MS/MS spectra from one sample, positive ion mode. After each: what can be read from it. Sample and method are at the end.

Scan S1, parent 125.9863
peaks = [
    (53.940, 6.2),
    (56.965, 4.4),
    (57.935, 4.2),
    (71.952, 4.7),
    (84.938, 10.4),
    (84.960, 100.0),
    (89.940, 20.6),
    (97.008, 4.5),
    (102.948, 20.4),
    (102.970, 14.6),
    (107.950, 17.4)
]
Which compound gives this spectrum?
Likely inorganic or metal-containing ion. Retention 0.6 min.

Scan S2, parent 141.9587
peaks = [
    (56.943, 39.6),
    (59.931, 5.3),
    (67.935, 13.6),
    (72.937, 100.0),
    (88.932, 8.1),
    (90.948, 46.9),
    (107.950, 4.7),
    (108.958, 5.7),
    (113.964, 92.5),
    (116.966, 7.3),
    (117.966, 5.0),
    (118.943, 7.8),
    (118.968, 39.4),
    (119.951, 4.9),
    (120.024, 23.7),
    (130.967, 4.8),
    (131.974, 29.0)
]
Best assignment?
Likely inorganic or metal-containing ion. Retention 0.7 min.

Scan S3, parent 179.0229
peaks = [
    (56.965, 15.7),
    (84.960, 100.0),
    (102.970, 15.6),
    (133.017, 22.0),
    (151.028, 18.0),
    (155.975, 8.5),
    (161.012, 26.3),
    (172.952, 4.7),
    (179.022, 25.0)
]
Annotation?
Likely calcium adduct ion: CaC4H11O5+. Retention 0.3 min.

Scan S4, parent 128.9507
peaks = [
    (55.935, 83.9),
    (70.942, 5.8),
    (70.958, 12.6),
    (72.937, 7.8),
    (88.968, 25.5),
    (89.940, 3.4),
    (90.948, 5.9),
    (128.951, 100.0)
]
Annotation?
Likely inorganic or metal-containing ion. Retention 0.5 min.

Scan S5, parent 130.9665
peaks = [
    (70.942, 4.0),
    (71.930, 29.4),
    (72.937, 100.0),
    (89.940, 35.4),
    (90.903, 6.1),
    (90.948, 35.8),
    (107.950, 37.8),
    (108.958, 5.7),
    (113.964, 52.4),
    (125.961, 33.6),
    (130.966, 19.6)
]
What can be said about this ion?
Likely inorganic or metal-containing ion. Retention 1.0 min.

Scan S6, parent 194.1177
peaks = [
    (58.066, 16.0, "C3H8N+ (C8H8O2 lost)"),
    (135.044, 61.0, "C8H7O2+ (C3H9N lost)"),
    (170.914, 2.7),
    (188.925, 9.4),
    (194.118, 100.0, "C11H16NO2+ (precursor)")
]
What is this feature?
[M]+ of C11H16NO2; best candidate, uncertain: (4-carboxyphenyl)methyl-trimethylazanium, C[N+](C)(C)Cc1ccc(C(=O)O)cc1. Retention 0.8 min.
Possible structures for C11H16NO2 [M]+ (probability): (4-carboxyphenyl)methyl-trimethylazanium, C[N+](C)(C)Cc1ccc(C(=O)O)cc1: 0.57; (3-carboxyphenyl)methyl-trimethylazanium, C[N+](C)(C)Cc1cccc(C(=O)O)c1: 0.06; not listed: 0.37

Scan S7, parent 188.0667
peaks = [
    (86.024, 7.2, "C3H4NO2+ (C3H6N2O2 lost)"),
    (88.022, 18.3),
    (113.034, 37.0, "C4H5N2O2+ (C2H5NO2 lost)"),
    (156.040, 100.0, "C5H6N3O3+ (CH4O lost)"),
    (164.908, 5.4)
]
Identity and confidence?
Likely formula C6H9N3O4 ([M+H]+, ion C6H10N3O4+). Retention 0.4 min.
Possible structures for C6H9N3O4 [M+H]+ (probability): COCCn1c(=O)[nH]c(=O)[nH]c1=O (in silico): 0.14; methyl N-[(2,5-dioxoimidazolidin-4-yl)methyl]carbamate, COC(=O)NCC1NC(=O)NC1=O: 0.04; not listed: 0.82

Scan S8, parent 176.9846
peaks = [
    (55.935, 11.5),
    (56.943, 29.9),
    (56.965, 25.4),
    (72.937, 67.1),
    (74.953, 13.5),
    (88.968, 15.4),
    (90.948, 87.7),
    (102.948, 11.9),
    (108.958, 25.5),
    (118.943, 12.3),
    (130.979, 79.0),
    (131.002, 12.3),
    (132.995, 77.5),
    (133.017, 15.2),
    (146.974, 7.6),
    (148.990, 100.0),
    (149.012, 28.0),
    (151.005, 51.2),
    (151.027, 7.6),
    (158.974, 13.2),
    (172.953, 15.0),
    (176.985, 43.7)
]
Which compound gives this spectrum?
Likely metal adduct ion. Retention 0.3 min.

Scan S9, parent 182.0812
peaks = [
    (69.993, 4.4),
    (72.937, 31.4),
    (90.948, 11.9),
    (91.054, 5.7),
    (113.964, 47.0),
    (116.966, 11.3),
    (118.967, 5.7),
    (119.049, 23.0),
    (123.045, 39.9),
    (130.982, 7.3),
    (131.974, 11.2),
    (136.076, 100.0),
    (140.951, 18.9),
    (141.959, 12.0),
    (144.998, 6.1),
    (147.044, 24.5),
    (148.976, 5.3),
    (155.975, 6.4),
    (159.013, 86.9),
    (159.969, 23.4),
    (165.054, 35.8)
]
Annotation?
Ion formula C9H12NO3+; adduct and structure open. This scan alone may not settle the call. Some main peaks are unassigned, so the spectrum may be mixed. Retention 0.3 min.

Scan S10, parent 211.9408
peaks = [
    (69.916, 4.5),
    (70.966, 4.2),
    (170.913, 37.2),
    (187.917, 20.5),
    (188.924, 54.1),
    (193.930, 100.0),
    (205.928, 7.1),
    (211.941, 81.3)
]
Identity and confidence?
Likely inorganic or metal-containing ion. Retention 0.4 min.

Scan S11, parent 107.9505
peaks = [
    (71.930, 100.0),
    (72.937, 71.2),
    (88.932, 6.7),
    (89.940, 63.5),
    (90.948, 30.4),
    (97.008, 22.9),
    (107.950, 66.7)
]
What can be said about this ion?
Likely inorganic or metal-containing ion. Retention 0.6 min.

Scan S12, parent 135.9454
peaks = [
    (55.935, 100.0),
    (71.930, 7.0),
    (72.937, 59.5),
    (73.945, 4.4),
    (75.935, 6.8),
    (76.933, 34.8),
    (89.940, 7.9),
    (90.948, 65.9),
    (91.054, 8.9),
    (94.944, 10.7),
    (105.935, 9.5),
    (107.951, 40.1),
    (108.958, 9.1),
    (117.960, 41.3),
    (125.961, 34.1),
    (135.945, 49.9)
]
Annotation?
Likely inorganic or metal-containing ion. Retention 0.6 min.

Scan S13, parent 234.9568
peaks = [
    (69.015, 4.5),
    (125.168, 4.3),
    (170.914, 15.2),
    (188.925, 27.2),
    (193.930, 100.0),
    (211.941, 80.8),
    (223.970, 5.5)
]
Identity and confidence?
Likely inorganic or metal-containing ion. Retention 0.3 min.

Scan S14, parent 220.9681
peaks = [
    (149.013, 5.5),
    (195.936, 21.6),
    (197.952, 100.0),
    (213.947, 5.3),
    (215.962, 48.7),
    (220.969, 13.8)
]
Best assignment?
Likely inorganic or metal-containing ion. Retention 0.3 min.

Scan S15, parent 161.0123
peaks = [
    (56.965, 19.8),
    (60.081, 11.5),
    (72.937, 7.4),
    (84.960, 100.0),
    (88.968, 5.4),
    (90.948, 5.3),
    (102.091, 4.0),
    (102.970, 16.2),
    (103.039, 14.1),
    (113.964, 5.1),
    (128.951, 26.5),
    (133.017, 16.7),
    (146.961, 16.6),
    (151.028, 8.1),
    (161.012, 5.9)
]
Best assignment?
Likely calcium adduct ion: CaC4H9O4+. Retention 0.3 min.

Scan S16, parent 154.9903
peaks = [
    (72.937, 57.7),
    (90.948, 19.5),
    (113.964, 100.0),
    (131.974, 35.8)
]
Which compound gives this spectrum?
Likely inorganic or metal-containing ion. Retention 0.6 min.

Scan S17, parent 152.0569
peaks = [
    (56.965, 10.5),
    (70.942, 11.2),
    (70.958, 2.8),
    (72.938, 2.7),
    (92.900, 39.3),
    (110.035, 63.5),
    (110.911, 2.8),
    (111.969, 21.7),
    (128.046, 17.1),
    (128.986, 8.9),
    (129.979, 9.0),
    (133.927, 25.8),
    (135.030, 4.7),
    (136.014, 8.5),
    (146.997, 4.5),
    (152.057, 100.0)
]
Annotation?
Ion formula C5H6N5O+; adduct and structure open. Retention 0.3 min.

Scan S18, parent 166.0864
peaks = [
    (84.960, 13.8),
    (120.081, 100.0, "C8H10N+ phenylalanine immonium"),
    (121.084, 5.7),
    (142.967, 25.2)
]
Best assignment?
Likely Phenylalanine, NC(Cc1ccccc1)C(=O)O (C9H11NO2, [M+H]+). This scan alone may not settle the call. Retention 0.5 min.
Possible structures for C9H11NO2 [M+H]+ (probability): Phenylalanine, NC(Cc1ccccc1)C(=O)O: 0.81; not listed: 0.19

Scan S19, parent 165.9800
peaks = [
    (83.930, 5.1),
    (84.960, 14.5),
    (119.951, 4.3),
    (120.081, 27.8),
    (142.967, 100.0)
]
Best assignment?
Likely inorganic or metal-containing ion. Retention 0.6 min.

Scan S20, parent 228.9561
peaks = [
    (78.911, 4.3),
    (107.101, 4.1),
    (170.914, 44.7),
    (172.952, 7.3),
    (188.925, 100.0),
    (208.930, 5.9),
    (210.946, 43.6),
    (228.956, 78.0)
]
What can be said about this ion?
Likely inorganic or metal-containing ion. Retention 0.3 min.

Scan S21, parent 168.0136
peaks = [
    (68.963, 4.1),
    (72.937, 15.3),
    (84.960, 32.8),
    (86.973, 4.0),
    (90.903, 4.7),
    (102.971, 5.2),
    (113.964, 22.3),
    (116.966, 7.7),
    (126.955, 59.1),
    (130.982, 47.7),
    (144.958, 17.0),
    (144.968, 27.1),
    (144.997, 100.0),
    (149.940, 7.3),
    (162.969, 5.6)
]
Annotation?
Likely inorganic or metal-containing ion. Retention 0.4 min.

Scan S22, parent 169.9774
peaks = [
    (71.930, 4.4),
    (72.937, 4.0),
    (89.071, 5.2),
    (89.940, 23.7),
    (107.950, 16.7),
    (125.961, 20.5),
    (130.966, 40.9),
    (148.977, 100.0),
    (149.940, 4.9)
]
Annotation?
Likely inorganic or metal-containing ion. Retention 0.6 min.

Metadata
Source: Mus musculus
Mass spectrometer: Q Exactive
Preparation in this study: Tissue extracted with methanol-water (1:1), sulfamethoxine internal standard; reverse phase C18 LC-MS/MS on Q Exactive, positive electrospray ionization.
Sample metadata: material: ovary; method: C18 reverse phase, positive ESI, Q Exactive; sex: female; extract: methanol-water (1:1)
Title: ABX 3D Mouse Plates 17-21
